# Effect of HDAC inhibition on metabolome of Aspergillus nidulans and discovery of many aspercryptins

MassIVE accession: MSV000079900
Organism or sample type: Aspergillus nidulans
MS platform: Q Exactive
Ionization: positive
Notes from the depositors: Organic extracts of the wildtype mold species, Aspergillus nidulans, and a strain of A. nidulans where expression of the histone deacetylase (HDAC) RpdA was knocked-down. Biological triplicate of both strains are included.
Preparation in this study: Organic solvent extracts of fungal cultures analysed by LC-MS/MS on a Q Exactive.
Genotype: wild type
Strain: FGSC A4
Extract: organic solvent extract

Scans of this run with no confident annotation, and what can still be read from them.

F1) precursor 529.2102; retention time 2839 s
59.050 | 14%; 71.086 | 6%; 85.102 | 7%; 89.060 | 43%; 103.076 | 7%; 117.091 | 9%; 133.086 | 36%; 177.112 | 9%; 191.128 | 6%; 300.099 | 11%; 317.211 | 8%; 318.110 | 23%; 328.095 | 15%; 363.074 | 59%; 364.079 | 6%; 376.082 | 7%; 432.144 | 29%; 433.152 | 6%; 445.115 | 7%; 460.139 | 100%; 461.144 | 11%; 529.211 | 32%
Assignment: Ion C32H30N2NaO4+, likely [M+Na]+ of C32H30N2O4; structure open. Another ion of the same compound would help confirm this. Estimated probability 0.73.
Peak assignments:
  529.211: precursor
  460.139: C27H21N2NaO4+•
  433.152: C26H22N2NaO3+ loss of C6H8O
  432.144: C26H21N2NaO3+•
  363.074: C21H12N2NaO3+
  328.095: C19H15NNaO3+
  318.110: C18H17NNaO3+
  300.099: C18H15NNaO2+
  191.128: C9H19O4+
  117.091: C6H13O2+
  103.076: C5H11O2+
  85.102: C6H13+
  71.086: C5H11+
  59.050: C3H7O+

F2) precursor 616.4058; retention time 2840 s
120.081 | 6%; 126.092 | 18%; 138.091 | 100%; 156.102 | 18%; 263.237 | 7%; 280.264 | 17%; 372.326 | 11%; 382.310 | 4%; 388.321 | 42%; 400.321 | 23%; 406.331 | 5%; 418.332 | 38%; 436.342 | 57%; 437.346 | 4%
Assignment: Ion C32H58NO10+, likely [M+H]+ of C32H57NO10; structure open. Estimated probability 0.87.
Peak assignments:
  436.342: C26H46NO4+
  418.332: C26H44NO3+
  406.331: C25H44NO3+
  388.321: C25H42NO2+
  372.326: C25H42NO+
  280.264: C18H34NO+
  263.237: C18H31O+
  156.102: C8H14NO2+
  138.091: C8H12NO+
  126.092: C7H12NO+
  120.081: C8H10N+

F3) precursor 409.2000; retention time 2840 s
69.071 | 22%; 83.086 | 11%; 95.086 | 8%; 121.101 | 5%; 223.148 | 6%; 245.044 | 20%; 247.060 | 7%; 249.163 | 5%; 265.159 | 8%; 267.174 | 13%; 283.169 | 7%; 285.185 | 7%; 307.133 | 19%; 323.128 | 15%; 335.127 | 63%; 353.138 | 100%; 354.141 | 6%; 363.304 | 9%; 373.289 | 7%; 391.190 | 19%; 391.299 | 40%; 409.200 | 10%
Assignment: Ion C25H29O5+, likely [M+H]+ of C25H28O5; structure open. Estimated probability 0.84.
Peak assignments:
  409.200: precursor
  391.190: C25H27O4+ loss of H2O
  353.138: C21H21O5+ loss of C4H8
  335.127: C21H19O4+ loss of C4H10O
  323.128: C20H19O4+ loss of C5H10O
  307.133: C20H19O3+
  285.185: C19H25O2+
  283.169: C19H23O2+
  267.174: C19H23O+
  265.159: C19H21O+
  247.060: C13H11O5+
  245.044: C13H9O5+
  223.148: C17H19+
  121.101: C9H13+
  95.086: C7H11+
  83.086: C6H11+
  69.071: C5H9+

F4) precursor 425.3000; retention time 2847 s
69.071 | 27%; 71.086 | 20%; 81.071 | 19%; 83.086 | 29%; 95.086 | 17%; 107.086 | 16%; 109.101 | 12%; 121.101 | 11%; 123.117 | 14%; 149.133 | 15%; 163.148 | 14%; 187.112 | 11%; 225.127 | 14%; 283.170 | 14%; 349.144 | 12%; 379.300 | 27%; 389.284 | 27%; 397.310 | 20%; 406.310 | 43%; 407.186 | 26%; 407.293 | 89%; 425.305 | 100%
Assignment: By mass alone: 163.148 C12H19+, 149.133 C11H17+, 123.117 C9H15+, 121.101 C9H13+, 109.101 C8H13+, 107.086 C8H11+, 95.086 C7H11+, 83.086 C6H11+, 81.071 C6H9+, 71.086 C5H11+, 69.071 C5H9+.

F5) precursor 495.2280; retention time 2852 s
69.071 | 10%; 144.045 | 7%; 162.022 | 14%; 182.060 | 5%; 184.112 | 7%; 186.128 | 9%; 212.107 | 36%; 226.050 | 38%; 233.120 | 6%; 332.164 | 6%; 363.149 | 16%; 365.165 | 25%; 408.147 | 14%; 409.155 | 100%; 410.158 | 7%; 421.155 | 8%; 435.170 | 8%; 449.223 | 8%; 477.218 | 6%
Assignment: Candidate ion formulas, none certain: C31H31N2O4+ (score 0.80, explains 96%). If right, neutral C31H30N2O4, [M+H]+. If C31H31N2O4+: fragments: 477.218 C31H29N2O3+, 449.223 C30H29N2O2+, 435.170 C28H23N2O3+, 421.155 C27H21N2O3+, 409.155 C26H21N2O3+, 365.165 C25H21N2O+, 363.149 C25H19N2O+, 332.164 C22H22NO2+, 226.050 C13H8NO3+, 212.107 C14H14NO+, 186.128 C13H16N+, 184.112 C13H14N+, 182.060 C12H8NO+, 144.045 C9H6NO+, 69.071 C5H9+.

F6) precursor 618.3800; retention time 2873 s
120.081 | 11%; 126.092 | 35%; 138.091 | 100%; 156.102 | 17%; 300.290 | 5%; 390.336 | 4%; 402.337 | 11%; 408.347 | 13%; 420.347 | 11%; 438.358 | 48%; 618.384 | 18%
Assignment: Candidate ion formulas, none certain: C38H52NO6+ (score 0.56, explains 95%). If C38H52NO6+: main product ions: 420.347 C26H46NO3+, 402.337 C26H44NO2+, 390.336 C25H44NO2+, 300.290 C18H38NO2+, 156.102 C8H14NO2+, 138.091 C8H12NO+, 126.092 C7H12NO+, 120.081 C8H10N+.

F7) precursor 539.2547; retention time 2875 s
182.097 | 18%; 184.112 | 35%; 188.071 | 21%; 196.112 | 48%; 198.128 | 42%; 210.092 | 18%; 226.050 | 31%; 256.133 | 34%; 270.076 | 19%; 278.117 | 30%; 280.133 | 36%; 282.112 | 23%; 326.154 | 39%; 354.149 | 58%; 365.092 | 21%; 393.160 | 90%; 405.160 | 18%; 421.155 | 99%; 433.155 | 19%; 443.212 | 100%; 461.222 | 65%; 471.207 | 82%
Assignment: Candidate ion formulas, none certain: C33H35N2O5+ (score 0.66, explains 97%). If right, neutral C33H34N2O5, [M+H]+. If C33H35N2O5+: peaks explained: 471.207 C32H27N2O2+, 461.222 C31H29N2O2+, 443.212 C31H27N2O+, 421.155 C27H21N2O3+, 405.160 C27H21N2O2+, 393.160 C26H21N2O2+, 365.092 C23H13N2O3+, 354.149 C24H20NO2+, 326.154 C23H20NO+, 282.112 C17H16NO3+, 280.133 C18H18NO2+, 278.117 C18H16NO2+, 270.076 C15H12NO4+, 256.133 C16H18NO2+, 226.050 C13H8NO3+, 210.092 C14H12NO+, 198.128 C14H16N+, 196.112 C14H14N+, 188.071 C11H10NO2+, 184.112 C13H14N+, 182.097 C13H12N+.

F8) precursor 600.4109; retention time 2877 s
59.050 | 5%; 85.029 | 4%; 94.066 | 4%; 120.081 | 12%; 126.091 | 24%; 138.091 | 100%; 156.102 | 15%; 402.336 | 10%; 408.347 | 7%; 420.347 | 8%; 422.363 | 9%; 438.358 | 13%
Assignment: Tentative composition C32H58NO9+. Estimated probability 0.63.
Peak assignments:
  438.358: C26H48NO4+
  422.363: C26H48NO3+
  408.347: C25H46NO3+
  402.336: C26H44NO2+
  156.102: C8H14NO2+
  138.091: C8H12NO+
  126.091: C7H12NO+
  120.081: C8H10N+
  94.066: C6H8N+
  85.029: C4H5O2+
  59.050: C3H7O+

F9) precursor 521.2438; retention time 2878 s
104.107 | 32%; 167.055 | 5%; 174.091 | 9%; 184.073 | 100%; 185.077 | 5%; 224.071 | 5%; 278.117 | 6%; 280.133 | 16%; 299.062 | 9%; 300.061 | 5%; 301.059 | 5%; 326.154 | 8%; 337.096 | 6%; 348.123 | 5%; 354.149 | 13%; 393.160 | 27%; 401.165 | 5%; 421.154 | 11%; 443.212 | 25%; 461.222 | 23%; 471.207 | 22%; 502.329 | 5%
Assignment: Mass differences fit C2H4O2 to 461.222. By mass alone: 104.107 C5H14NO+.

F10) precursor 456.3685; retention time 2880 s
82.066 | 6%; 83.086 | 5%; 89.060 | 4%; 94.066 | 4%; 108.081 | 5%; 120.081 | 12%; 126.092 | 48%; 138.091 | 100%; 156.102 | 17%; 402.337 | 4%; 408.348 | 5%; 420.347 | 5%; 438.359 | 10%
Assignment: A weak lead: Cer 26:2;O4, C26H49NO5, [M+H]+. Estimated probability 0.50.
Peak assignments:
  438.359: C26H48NO4+ loss of H2O
  420.347: C26H46NO3+ loss of 2 H2O
  408.348: C25H46NO3+ loss of CH4O2
  402.337: C26H44NO2+ loss of 3 H2O
  156.102: C8H14NO2+
  138.091: C8H12NO+
  126.092: C7H12NO+
  120.081: C8H10N+
  108.081: C7H10N+
  94.066: C6H8N+
  83.086: C6H11+
  82.066: C5H8N+

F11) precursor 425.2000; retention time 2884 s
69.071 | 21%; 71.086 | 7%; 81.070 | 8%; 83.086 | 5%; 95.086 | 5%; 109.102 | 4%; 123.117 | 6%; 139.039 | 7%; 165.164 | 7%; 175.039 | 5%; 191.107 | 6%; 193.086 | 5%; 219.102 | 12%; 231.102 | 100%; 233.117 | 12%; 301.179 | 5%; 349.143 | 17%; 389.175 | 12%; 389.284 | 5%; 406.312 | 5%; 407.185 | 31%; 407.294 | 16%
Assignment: By mass alone: 165.164 C12H21+, 123.117 C9H15+, 95.086 C7H11+, 83.086 C6H11+, 81.070 C6H9+, 71.086 C5H11+, 69.071 C5H9+.

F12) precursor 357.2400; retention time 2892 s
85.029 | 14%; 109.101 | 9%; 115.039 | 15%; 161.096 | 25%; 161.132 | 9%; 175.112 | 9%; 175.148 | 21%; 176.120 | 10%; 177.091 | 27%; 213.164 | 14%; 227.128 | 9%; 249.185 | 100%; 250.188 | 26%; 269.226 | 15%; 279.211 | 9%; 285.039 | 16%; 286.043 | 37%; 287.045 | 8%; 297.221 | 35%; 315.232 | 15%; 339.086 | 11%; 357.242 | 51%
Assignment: Tentative composition C21H34NaO3+. Estimated probability 0.60.
Peak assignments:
  357.242: precursor
  297.221: C21H29O+ loss of H5NaO2
  279.211: C21H27+ loss of H7NaO3
  269.226: C20H29+ loss of CH5NaO3
  249.185: C16H25O2+
  213.164: C16H21+
  177.091: C11H13O2+
  175.148: C13H19+
  175.112: C12H15O+
  161.132: C12H17+
  161.096: C11H13O+
  115.039: C5H7O3+
  109.101: C8H13+
  85.029: C4H5O2+

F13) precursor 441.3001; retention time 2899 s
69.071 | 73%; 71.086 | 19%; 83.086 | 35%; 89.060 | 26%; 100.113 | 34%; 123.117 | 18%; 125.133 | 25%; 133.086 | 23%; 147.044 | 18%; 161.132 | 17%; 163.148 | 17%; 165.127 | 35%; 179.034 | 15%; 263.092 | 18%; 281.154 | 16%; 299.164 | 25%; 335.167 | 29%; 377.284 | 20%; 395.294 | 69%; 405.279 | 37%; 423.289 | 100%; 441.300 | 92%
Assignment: Mass differences fit 2 H2O to 405.279, CH2O2 to 395.294. By mass alone: 163.148 C12H19+, 161.132 C12H17+, 125.133 C9H17+, 123.117 C9H15+, 100.113 C6H14N+, 89.060 C4H9O2+, 83.086 C6H11+, 71.086 C5H11+, 69.071 C5H9+.

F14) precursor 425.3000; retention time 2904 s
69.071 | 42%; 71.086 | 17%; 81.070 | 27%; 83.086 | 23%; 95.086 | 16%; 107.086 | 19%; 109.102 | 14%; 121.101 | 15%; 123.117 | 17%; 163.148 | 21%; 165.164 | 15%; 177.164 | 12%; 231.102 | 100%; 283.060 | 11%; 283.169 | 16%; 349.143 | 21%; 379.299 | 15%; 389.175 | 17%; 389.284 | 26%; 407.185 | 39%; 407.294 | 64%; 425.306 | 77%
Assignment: By mass alone: 165.164 C12H21+, 163.148 C12H19+, 123.117 C9H15+, 121.101 C9H13+, 109.102 C8H13+, 107.086 C8H11+, 95.086 C7H11+, 83.086 C6H11+, 81.070 C6H9+, 71.086 C5H11+, 69.071 C5H9+.

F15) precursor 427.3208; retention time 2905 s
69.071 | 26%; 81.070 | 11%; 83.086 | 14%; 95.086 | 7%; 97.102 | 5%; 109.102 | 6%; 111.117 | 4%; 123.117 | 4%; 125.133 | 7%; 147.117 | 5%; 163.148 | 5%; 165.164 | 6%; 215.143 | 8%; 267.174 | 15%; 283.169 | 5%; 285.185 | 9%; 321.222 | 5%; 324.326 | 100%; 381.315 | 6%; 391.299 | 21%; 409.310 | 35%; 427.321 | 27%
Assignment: Tentative composition C28H43O3+. Estimated probability 0.63.
Peak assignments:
  427.321: precursor
  409.310: C28H41O2+ loss of H2O
  391.299: C28H39O+ loss of 2 H2O
  381.315: C27H41O+ loss of CH2O2
  285.185: C19H25O2+
  283.169: C19H23O2+
  267.174: C19H23O+
  215.143: C15H19O+
  165.164: C12H21+
  163.148: C12H19+
  147.117: C11H15+
  125.133: C9H17+
  123.117: C9H15+
  111.117: C8H15+
  109.102: C8H13+
  97.102: C7H13+
  95.086: C7H11+
  83.086: C6H11+
  81.070: C6H9+
  69.071: C5H9+

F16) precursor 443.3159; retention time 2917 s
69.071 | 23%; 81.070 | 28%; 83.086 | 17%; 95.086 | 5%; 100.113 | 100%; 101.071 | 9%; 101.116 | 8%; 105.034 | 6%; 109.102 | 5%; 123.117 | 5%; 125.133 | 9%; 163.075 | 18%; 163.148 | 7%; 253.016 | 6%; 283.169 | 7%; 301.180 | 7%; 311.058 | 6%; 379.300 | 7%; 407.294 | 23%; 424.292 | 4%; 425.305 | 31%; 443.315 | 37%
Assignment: Ion C28H43O4+, likely [M+H]+ of C28H42O4; structure open. Estimated probability 0.70.
Peak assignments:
  443.315: precursor
  425.305: C28H41O3+ loss of H2O
  407.294: C28H39O2+ loss of 2 H2O
  379.300: C27H39O+ loss of CH2O2 + H2O
  301.180: C19H25O3+
  283.169: C19H23O2+
  163.148: C12H19+
  163.075: C10H11O2+
  125.133: C9H17+
  123.117: C9H15+
  109.102: C8H13+
  105.034: C7H5O+
  95.086: C7H11+
  83.086: C6H11+
  81.070: C6H9+
  69.071: C5H9+

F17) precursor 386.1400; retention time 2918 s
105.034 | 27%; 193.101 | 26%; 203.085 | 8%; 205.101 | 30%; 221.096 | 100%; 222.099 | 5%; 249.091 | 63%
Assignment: Candidate ion formulas, none certain: C21H21FNO5+ (score 0.38, explains 86%); C24H20NO4+ (score 0.26, explains 86%).

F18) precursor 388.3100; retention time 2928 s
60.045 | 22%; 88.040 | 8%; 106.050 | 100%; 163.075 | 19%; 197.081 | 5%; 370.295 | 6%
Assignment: By mass alone: 106.050 C3H8NO3+, 88.040 C3H6NO2+, 60.045 C2H6NO+.

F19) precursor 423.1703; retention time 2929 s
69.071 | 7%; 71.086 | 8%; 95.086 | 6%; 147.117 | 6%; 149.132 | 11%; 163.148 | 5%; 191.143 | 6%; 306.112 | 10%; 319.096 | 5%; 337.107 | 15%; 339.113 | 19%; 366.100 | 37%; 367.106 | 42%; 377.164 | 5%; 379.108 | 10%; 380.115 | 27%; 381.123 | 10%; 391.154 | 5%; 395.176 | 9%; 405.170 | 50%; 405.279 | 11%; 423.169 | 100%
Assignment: Mass differences fit CO to 395.176. By mass alone: 163.148 C12H19+, 149.132 C11H17+, 147.117 C11H15+, 95.086 C7H11+, 71.086 C5H11+, 69.071 C5H9+.

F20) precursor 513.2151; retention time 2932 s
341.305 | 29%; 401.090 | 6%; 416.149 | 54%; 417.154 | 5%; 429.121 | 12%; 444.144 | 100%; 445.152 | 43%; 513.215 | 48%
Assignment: Ion C32H30N2NaO3+, likely [M+Na]+ of C32H30N2O3; structure open. Another ion of the same compound would help confirm this. Estimated probability 0.85.
Peak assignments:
  513.215: precursor
  444.144: C27H21N2NaO3+•
  429.121: C26H18N2NaO3+ loss of C6H12
  416.149: C26H21N2NaO2+•
  401.090: C24H14N2NaO3+

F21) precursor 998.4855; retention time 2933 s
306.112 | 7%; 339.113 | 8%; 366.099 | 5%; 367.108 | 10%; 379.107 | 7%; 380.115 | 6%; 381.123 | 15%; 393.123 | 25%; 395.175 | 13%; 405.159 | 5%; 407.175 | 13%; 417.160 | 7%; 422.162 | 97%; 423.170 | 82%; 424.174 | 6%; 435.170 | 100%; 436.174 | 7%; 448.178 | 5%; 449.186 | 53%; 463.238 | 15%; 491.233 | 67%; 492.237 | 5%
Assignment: Ion C64H64N5O6+, likely [2M+NH4]+ of C32H30N2O3; structure open. Another ion of the same compound would help confirm this. Estimated probability 0.88.
Peak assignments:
  339.113: C22H15N2O2+

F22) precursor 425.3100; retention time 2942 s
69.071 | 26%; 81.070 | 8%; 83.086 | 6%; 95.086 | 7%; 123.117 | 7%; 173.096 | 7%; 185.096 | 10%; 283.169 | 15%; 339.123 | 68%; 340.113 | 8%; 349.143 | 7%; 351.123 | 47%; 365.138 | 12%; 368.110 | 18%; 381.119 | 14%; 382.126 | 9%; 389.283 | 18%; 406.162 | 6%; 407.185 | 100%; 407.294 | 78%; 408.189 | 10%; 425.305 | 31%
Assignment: Tentative composition C21H45O8+. The call may need more than this one scan. Some main peaks are unassigned, so the spectrum may be mixed.
